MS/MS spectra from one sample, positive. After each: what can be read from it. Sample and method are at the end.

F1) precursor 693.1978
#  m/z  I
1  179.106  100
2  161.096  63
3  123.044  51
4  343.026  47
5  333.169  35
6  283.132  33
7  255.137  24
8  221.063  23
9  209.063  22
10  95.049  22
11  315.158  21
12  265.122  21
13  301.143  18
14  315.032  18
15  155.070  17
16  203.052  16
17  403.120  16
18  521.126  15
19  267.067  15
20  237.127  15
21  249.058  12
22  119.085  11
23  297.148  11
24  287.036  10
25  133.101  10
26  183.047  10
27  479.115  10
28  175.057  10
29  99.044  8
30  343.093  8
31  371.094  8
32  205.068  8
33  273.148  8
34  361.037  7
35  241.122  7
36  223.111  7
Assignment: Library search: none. Tentative formulas, best first: C30H38NaO17+ (95% of fragment height). By mass alone: 155.070 C8H11O3+, 133.101 C10H13+, 123.044 C7H7O2+, 119.085 C9H11+, 99.044 C5H7O2+, 95.049 C6H7O+. RT 5.2 min.

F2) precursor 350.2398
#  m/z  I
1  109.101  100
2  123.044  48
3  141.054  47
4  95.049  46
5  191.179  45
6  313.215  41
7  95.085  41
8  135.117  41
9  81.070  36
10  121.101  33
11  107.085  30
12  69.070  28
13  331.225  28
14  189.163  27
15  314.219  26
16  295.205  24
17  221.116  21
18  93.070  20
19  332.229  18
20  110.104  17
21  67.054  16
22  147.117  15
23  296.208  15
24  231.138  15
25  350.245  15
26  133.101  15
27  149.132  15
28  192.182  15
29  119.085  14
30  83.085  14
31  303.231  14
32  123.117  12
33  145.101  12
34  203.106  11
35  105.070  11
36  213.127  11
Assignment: Likely formula C21H32O4 ([M+H]+, ion C21H33O4+). Likely class: Prenol lipids. What was isolated is the M+1 isotope of that ion. Estimated probability 0.76. RT 5.2 min.

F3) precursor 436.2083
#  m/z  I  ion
1  436.207  100  C24H31NNaO5+ (precursor)
2  109.101  6  C8H13+
3  417.228  5
4  403.211  5
5  95.085  4  C7H11+
6  81.070  4  C6H9+
7  107.085  3  C8H11+
8  121.101  3
9  133.101  3  C10H13+
10  69.070  3  C5H9+
11  93.070  3  C7H9+
12  283.168  3  C19H23O2+
13  145.101  3  C11H13+
14  97.065  3  C6H9O+
15  99.080  3  C6H11O+
16  419.257  2
17  119.085  2  C9H11+
18  173.096  2  C12H13O+
19  123.116  2  C9H15+
20  392.182  2  C22H27NNaO4+
21  83.085  2  C6H11+
22  147.116  2  C11H15+
23  187.148  2  C14H19+
24  359.223  2
25  135.117  2  C10H15+
26  95.049  2  C6H7O+
27  105.070  2  C8H9+
28  316.072  2
29  67.054  2  C5H7+
30  241.121  2  C16H17O2+
31  419.156  2
32  404.215  2
33  159.116  2  C12H15+
34  380.055  2
35  111.080  2  C7H11O+
36  157.101  2  C12H13+
Assignment: Tentative composition C24H31NNaO5+. This ion alone may not settle the call. Estimated probability 0.89. RT 5.2 min.

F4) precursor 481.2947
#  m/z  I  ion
1  74.096  100
2  121.101  61
3  161.132  54  C12H17+
4  177.127  43  C12H17O+
5  93.070  40  C7H9+
6  481.300  26
7  179.143  23  C12H19O+
8  173.096  23  C12H13O+
9  119.085  22  C9H11+
10  243.138  21  C16H19O2+
11  135.117  13  C10H15+
12  133.101  13  C10H13+
13  135.080  12  C9H11O+
14  107.085  12  C8H11+
15  97.065  11  C6H9O+
16  445.281  11
17  305.189  11  C22H25O+
18  95.085  11  C7H11+
19  105.070  10  C8H9+
20  241.122  10  C16H17O2+
21  213.127  10  C15H17O+
22  99.080  10  C6H11O+
23  198.113  10
24  69.070  9  C5H9+
25  113.060  9  C6H9O2+
26  81.070  8  C6H9+
27  385.250  8
28  109.101  7  C8H13+
29  171.081  7  C12H11O+
30  171.117  7  C13H15+
31  149.132  7  C11H17+
32  83.085  7  C6H11+
33  225.127  7  C16H17O+
34  199.111  6  C14H15O+
35  365.211  6  C24H29O3+
36  463.293  6
Assignment: Tentative composition C30H41O5+. Estimated probability 0.78. RT 5.1 min.

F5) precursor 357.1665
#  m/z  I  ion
1  357.166  100  C19H26NaO5+ (precursor)
2  217.119  86  C12H18NaO2+
3  163.036  20  C7H8NaO3+
4  218.123  7
5  340.063  4
Assignment: Likely formula C19H26O5 ([M+Na]+, ion C19H26NaO5+). Estimated probability 0.89. RT 5.2 min.

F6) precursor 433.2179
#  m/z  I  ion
1  401.192  100  C21H30NaO6+
2  433.218  91  C22H34NaO7+ (precursor)
3  392.066  28
4  378.050  27
5  402.195  15
6  336.004  8
7  414.308  7
8  345.016  7
9  251.179  6  C19H23+
10  415.207  6  C22H32NaO6+
11  81.070  5  C6H9+
12  329.171  5  C18H26NaO4+
13  95.085  4  C7H11+
14  393.069  4
Assignment: Likely formula C22H34O7 ([M+Na]+, ion C22H34NaO7+). Estimated probability 0.85. RT 5.2 min.

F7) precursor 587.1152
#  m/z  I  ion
1  587.116  100  C29H24NaO12+ (precursor)
2  294.049  29  C15H11NaO5+•
3  543.126  24  C28H24NaO10+
4  569.105  20  C29H22NaO11+
5  293.041  15  C15H10NaO5+
6  551.094  13
7  245.044  7  C13H9O5+
8  525.118  7
9  243.065  4  C14H11O4+
10  485.125  4
11  547.135  4
12  273.075  4  C15H13O5+
13  570.108  4
14  265.047  4  C14H10NaO4+
15  544.129  4
16  257.080  3  C15H13O4+
17  338.138  3
18  507.107  3
19  203.034  3  C11H7O4+
20  178.097  3
21  523.099  3  C28H20NaO9+
22  527.100  3
23  392.074  3
24  271.060  3  C15H11O5+
25  295.053  3
26  420.068  2
27  280.033  2
28  541.114  2
29  283.059  2
30  298.044  2
31  509.086  2  C29H17O9+
32  552.109  2
33  529.111  2  C29H21O10+
34  254.055  2
35  360.051  2
36  555.090  2  C28H20NaO11+
Assignment: Likely formula C29H24O12 ([M+Na]+, ion C29H24NaO12+). Estimated probability 0.89. RT 5.2 min.

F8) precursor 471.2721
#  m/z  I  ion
1  417.224  100
2  331.187  66
3  123.117  45  C9H15+
4  453.263  38  C28H37O5+
5  373.235  29
6  81.070  27  C6H9+
7  95.085  23  C7H11+
8  69.070  23  C5H9+
9  435.250  21
10  297.094  21
11  251.108  20
12  453.195  20
13  219.101  20  C13H15O3+
14  121.101  19
15  418.227  19
16  298.097  19
17  107.085  19  C8H11+
18  109.101  18  C8H13+
19  135.117  18  C10H15+
20  97.065  18  C6H9O+
21  145.101  16  C11H13+
22  111.080  15  C7H11O+
23  93.070  14  C7H9+
24  241.122  14  C16H17O2+
25  159.117  14  C12H15+
26  83.085  13  C6H11+
27  99.080  13  C6H11O+
28  409.122  13
29  133.101  13  C10H13+
30  119.085  12  C9H11+
31  173.096  12  C12H13O+
32  157.101  12  C12H13+
33  71.085  11  C5H11+
34  151.111  11  C10H15O+
35  189.091  11  C12H13O2+
36  71.049  10  C4H7O+
Assignment: Ion formula C28H39O6+; adduct and structure open. Estimated probability 0.97. RT 5.2 min.

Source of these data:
Source: Alternaria
Mass spectrometer: Q Exactive
Material: fungal culture extract
Method: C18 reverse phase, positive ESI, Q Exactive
Time: 3 weeks
Extract: ethyl acetate
Title: Chemical and Genetic Fungal Diversity
MassIVE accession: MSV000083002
